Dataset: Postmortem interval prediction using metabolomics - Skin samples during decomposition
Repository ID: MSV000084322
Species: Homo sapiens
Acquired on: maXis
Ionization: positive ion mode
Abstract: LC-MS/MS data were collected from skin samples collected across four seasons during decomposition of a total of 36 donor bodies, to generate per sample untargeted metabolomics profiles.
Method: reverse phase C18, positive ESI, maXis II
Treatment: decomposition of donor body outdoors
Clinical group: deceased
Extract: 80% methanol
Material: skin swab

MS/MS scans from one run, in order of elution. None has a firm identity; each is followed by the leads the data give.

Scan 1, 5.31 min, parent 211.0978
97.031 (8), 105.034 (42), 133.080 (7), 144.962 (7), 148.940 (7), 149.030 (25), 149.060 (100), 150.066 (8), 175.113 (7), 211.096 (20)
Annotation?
[M+H]+ of C11H14O4; best candidate, uncertain: 2-(2-Hydroxyethoxy)ethyl benzoate, O=C(OCCOCCO)c1ccccc1. Class: Benzene and substituted derivatives. This scan alone may not settle the call. Confidence 0.68.
Chance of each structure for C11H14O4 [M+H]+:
- 2-(2-Hydroxyethoxy)ethyl benzoate, O=C(OCCOCCO)c1ccccc1 (68%)
- not listed (32%)
Assigned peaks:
- 211.096 C11H15O4+ precursor
- 149.060 C9H9O2+ loss of C2H6O2
- 105.034 C7H5O+

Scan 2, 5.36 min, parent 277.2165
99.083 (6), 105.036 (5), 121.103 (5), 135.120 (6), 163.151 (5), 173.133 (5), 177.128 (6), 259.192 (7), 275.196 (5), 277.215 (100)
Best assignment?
The ion is C18H29O2+. This scan alone may not settle the call.

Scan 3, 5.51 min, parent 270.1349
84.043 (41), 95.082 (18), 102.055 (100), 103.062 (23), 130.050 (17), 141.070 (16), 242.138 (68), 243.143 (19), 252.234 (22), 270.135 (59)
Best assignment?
Low-mass fragments fit 102.055 C4H8NO2+. Formula: undetermined. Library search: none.

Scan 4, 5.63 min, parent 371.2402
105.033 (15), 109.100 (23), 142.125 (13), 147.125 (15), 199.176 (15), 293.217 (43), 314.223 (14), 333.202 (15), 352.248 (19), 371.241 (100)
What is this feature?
Low-mass fragments fit 147.125 C5H15N4O+. Formula: undetermined. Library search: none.

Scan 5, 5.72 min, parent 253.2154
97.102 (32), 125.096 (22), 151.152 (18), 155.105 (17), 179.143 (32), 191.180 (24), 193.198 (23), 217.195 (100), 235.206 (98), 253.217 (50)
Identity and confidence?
C16H29O2+; most likely C16H28O2 as [M+H]+. No structure assigned. Confidence 0.78.
Chance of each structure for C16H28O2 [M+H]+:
- 12-pentyl-1-oxacyclododec-7-en-2-one, CCCCCC1CCCC=CCCCCC(=O)O1 (29%)
- 6-[(E)-undec-1-enyl]oxan-2-one, CCCCCCCCCC=CC1CCCC(=O)O1 (11%)
- 5-[3-(2,4-diethylcyclopentyl)propyl]oxolan-2-one, CCC1CC(CC)C(CCCC2CCC(=O)O2)C1 (3%)
- not listed (57%)
Assigned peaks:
- 253.217 C16H29O2+ precursor
- 235.206 C16H27O+ loss of H2O
- 217.195 C16H25+ loss of 2 H2O
- 191.180 C14H23+ loss of C2H6O2
- 179.143 C12H19O+ loss of C4H10O
- 155.105 C9H15O2+ loss of C7H14
- 125.096 C8H13O+
- 97.102 C7H13+

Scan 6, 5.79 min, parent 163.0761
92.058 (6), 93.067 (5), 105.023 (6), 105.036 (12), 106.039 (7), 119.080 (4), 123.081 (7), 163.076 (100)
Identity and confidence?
The ion is C10H11O2+. This scan alone may not settle the call.

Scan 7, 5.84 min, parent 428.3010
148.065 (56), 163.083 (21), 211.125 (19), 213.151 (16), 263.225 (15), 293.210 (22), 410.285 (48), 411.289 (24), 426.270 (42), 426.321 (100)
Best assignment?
The ion is C23H42NO6+. This scan alone may not settle the call. Much of the strong signal is not assigned to this ion.

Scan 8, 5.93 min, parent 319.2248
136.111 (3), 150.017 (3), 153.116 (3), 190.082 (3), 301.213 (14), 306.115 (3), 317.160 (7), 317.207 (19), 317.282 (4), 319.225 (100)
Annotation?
Ion formula probably C20H31O3+. This scan alone may not settle the call.

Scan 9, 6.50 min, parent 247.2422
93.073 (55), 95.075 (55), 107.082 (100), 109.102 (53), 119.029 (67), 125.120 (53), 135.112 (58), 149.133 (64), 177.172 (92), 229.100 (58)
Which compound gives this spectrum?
Low-mass fragments fit 149.133 C11H17+, 109.102 C8H13+. Formula: undetermined. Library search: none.

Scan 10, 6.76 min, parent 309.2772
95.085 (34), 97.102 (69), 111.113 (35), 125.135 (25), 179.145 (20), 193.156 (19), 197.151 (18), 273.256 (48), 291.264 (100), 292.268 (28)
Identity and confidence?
The ion is C20H37O2+.

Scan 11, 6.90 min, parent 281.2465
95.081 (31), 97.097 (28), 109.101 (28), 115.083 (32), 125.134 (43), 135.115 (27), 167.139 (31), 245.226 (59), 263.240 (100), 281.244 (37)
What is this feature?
Tentatively the lipid FA 18:2 (C18H32O2, [M+H]+). Much of the strong signal is not assigned to this ion.

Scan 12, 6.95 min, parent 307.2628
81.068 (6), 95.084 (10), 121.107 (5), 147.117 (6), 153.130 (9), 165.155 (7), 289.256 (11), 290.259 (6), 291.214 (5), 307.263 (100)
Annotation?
The ion is C20H35O2+.

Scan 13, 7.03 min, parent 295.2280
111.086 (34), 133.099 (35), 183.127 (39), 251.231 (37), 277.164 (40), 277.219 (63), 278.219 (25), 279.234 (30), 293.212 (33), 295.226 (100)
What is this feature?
Ion formula probably C18H31O3+. Much of the strong signal is not assigned to this ion.

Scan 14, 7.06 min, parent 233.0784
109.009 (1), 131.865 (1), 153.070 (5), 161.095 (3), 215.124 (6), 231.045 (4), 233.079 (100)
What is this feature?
Ion formula probably C11H14NaO4+. This scan alone may not settle the call.

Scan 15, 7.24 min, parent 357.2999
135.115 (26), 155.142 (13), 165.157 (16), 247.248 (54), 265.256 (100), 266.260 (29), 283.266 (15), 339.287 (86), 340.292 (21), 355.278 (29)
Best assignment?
C21H41O4+; most likely C21H40O4 as [M+H]+. No structure assigned. Much of the strong signal is not assigned to this ion.
